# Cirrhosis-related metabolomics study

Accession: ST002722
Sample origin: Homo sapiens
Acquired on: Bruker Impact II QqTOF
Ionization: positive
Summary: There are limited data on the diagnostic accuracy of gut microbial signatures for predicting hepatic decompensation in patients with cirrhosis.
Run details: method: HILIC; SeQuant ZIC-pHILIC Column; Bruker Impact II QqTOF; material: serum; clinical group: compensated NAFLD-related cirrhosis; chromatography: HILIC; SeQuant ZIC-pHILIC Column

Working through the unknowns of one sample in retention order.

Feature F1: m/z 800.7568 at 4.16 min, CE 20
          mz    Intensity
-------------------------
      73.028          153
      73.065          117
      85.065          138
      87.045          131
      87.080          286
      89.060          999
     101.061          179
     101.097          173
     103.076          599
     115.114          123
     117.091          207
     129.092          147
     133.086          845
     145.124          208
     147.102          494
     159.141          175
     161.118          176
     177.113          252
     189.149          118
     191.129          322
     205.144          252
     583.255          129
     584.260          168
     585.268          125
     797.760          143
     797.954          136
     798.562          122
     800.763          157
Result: By mass alone: 115.114 C7H15O+, 89.060 C4H9O2+, 87.045 C4H7O2+, 73.028 C3H5O2+. Often a marker: 89.060 (polyethylene glycol unit); isomers are possible. No confident formula. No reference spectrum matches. The spectrum may be mixed.

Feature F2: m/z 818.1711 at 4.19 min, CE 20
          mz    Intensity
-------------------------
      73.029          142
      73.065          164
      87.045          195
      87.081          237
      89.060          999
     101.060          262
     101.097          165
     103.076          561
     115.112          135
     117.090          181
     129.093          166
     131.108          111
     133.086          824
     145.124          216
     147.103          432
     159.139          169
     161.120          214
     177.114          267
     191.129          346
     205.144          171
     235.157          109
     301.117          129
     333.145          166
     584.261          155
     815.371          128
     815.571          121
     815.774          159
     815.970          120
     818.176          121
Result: By mass alone: 89.060 C4H9O2+, 87.045 C4H7O2+, 73.029 C3H5O2+. Often a marker: 89.060 (polyethylene glycol unit); isomers are possible. No confident formula. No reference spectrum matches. The spectrum may be mixed.

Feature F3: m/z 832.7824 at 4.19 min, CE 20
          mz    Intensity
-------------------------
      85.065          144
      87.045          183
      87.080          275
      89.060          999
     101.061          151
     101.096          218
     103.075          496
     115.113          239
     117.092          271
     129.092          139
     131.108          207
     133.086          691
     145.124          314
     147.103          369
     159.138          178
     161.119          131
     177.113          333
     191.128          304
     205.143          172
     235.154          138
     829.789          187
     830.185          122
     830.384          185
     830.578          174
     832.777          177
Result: By mass alone: 89.060 C4H9O2+, 87.045 C4H7O2+. Often a marker: 89.060 (polyethylene glycol unit); isomers are possible. No confident formula. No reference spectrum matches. The spectrum may be mixed.

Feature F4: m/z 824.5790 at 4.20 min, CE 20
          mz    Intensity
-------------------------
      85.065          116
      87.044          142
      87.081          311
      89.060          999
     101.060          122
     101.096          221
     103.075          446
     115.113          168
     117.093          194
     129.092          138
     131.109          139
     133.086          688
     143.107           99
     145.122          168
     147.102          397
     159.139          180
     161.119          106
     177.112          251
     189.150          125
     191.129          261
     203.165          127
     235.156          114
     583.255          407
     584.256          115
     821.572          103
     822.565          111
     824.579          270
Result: By mass alone: 131.109 C7H15O2+, 89.060 C4H9O2+, 87.044 C4H7O2+. Often a marker: 89.060 (polyethylene glycol unit); isomers are possible. No confident formula. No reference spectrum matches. The spectrum may be mixed.

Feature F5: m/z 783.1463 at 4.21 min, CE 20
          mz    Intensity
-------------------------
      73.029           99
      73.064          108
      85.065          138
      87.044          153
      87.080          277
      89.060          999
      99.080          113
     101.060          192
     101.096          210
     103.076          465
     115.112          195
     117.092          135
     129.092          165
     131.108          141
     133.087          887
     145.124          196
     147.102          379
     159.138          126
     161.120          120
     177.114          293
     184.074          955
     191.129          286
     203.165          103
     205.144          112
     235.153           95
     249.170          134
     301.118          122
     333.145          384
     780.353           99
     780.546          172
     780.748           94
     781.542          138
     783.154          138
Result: By mass alone: 89.060 C4H9O2+, 87.044 C4H7O2+, 73.029 C3H5O2+. Often a marker: 89.060 (polyethylene glycol unit); isomers are possible. No confident formula. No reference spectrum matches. The spectrum may be mixed.

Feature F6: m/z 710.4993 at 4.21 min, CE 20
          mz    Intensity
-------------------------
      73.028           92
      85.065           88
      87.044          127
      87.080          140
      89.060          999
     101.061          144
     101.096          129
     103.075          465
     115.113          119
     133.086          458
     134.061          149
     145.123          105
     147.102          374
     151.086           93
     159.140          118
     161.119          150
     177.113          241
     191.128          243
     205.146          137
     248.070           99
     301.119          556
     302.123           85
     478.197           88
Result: By mass alone: 89.060 C4H9O2+, 87.044 C4H7O2+, 73.028 C3H5O2+. Often a marker: 89.060 (polyethylene glycol unit); isomers are possible. No confident formula. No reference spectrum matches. The spectrum may be mixed.

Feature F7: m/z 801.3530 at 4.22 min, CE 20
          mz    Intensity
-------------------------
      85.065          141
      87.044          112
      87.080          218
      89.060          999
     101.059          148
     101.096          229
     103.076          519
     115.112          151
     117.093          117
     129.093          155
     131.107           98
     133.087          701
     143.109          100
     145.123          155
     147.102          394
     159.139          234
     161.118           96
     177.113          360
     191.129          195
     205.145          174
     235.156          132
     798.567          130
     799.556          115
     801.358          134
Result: By mass alone: 117.093 C6H13O2+, 89.060 C4H9O2+, 87.044 C4H7O2+. Often a marker: 89.060 (polyethylene glycol unit); isomers are possible. No confident formula. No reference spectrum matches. The spectrum may be mixed.

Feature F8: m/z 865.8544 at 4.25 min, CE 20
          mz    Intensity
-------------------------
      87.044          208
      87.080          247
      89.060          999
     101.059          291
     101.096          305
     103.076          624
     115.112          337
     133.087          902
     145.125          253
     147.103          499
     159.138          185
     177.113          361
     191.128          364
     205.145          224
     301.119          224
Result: By mass alone: 89.060 C4H9O2+, 87.044 C4H7O2+. Often a marker: 89.060 (polyethylene glycol unit); isomers are possible. No confident formula. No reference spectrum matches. The spectrum may be mixed.

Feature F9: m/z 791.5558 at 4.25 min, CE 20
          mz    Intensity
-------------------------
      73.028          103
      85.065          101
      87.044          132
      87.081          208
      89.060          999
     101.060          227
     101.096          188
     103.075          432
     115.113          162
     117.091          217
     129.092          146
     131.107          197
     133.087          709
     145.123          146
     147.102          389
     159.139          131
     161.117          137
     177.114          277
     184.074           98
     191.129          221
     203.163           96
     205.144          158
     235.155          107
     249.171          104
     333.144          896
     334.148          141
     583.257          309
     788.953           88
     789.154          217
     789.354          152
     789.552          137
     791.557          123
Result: Tentative composition C44H81NaO8P+. Another ion of the same compound would help confirm this. Estimated probability 0.74. The spectrum may be mixed.
Peaks:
- 73.028 C3H5O2+
- 85.065 C5H9O+
- 87.044 C4H7O2+
- 87.081 C5H11O+
- 101.060 C5H9O2+
- 101.096 C6H13O+
- 103.075 C5H11O2+
- 115.113 C7H15O+
- 117.091 C6H13O2+
- 129.092 C7H13O2+
- 131.107 C7H15O2+
- 145.123 C8H17O2+
- 147.102 C7H15O3+
- 159.139 C9H19O2+
- 161.117 C8H17O3+
- 191.129 C9H19O4+
- 203.163 C11H23O3+
- 205.144 C10H21O4+
- 235.155 C11H23O5+
- 249.171 C12H25O5+

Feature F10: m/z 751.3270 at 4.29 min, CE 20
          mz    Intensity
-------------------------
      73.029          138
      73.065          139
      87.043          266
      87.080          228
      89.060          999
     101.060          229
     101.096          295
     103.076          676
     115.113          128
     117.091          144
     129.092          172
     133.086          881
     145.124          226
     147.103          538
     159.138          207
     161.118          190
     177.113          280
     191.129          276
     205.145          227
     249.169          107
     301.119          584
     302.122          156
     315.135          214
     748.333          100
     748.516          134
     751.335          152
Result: By mass alone: 89.060 C4H9O2+, 87.043 C4H7O2+, 73.029 C3H5O2+. Often a marker: 89.060 (polyethylene glycol unit); isomers are possible. No confident formula. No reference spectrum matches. The spectrum may be mixed.

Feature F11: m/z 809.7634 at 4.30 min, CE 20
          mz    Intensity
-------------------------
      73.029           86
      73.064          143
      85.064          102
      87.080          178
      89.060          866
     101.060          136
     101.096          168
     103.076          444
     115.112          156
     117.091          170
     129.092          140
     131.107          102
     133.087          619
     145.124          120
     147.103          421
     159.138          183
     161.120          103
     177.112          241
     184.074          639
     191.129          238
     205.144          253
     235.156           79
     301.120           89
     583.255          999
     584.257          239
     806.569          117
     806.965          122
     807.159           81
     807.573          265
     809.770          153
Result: By mass alone: 89.060 C4H9O2+, 73.029 C3H5O2+. Often a marker: 89.060 (polyethylene glycol unit); isomers are possible. No confident formula. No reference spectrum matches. The spectrum may be mixed.

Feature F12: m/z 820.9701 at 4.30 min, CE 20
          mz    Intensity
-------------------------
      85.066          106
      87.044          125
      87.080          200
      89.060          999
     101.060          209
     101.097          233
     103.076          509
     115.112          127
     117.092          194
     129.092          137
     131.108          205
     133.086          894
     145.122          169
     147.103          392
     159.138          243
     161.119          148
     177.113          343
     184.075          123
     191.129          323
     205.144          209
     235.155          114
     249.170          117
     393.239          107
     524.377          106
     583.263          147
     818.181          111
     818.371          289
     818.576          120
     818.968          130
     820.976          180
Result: By mass alone: 89.060 C4H9O2+, 87.044 C4H7O2+. Often a marker: 89.060 (polyethylene glycol unit); isomers are possible. No confident formula. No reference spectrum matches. The spectrum may be mixed.

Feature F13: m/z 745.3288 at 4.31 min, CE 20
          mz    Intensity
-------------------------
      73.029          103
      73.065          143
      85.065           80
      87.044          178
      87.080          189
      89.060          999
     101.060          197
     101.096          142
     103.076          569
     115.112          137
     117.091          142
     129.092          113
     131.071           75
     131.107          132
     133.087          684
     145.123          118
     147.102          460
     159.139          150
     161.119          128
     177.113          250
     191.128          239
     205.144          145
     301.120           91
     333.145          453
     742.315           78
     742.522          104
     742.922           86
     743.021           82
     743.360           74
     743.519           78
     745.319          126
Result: By mass alone: 89.060 C4H9O2+, 87.044 C4H7O2+, 73.029 C3H5O2+. Often a marker: 89.060 (polyethylene glycol unit); isomers are possible. No confident formula. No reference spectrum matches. The spectrum may be mixed.

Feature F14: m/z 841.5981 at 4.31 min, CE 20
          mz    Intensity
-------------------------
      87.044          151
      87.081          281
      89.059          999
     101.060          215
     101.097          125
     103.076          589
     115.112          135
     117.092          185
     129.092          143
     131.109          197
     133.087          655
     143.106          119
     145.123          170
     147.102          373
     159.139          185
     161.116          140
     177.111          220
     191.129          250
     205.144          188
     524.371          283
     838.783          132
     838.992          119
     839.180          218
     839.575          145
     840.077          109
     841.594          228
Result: By mass alone: 89.059 C4H9O2+, 87.044 C4H7O2+. Often a marker: 89.059 (polyethylene glycol unit); isomers are possible. No confident formula. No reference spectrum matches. The spectrum may be mixed.

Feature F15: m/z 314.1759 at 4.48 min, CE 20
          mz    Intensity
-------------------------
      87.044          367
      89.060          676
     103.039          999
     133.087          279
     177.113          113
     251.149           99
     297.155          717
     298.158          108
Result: By mass alone: 89.060 C4H9O2+, 87.044 C4H7O2+. Often a marker: 89.060 (polyethylene glycol unit); isomers are possible. No confident formula. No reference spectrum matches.

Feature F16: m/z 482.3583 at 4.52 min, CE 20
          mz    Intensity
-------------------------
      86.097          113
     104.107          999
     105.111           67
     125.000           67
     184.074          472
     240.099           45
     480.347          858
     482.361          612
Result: Likely the lipid LPC O-16:0 (C24H52NO6P, [M+H]+). Estimated probability 0.77.
Peaks:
- 86.097 C5H12N+
- 104.107 C5H14NO+
- 125.000 C2H6O4P+
- 240.099 C8H19NO5P+
- 482.361 C24H53NO6P+ precursor
